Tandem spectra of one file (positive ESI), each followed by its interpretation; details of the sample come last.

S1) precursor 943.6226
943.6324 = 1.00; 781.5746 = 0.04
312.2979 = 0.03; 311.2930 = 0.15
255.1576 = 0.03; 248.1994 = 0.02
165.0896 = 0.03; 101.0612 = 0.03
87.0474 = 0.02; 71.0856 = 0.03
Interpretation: Precursor loses C6H10O5 to 781.5746. By mass alone: 71.0856 C5H11+. Eluted at 3.7 min.

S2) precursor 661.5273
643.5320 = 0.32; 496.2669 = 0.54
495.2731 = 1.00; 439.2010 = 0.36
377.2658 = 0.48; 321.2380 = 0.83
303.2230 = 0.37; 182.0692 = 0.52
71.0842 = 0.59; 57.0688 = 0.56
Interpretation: By mass alone: 71.0842 C5H11+, 57.0688 C4H9+. Eluted at 3.7 min.

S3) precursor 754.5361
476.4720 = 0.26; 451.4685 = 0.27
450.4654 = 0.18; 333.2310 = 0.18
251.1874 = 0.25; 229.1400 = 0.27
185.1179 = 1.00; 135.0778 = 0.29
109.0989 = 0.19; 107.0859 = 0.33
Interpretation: By mass alone: 107.0859 C8H11+. Eluted at 3.6 min.

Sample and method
Sample origin: Antarctic bacteria
Acquired on: Agilent QTOF
Treatment: untreated control
Medium: SBD
Title: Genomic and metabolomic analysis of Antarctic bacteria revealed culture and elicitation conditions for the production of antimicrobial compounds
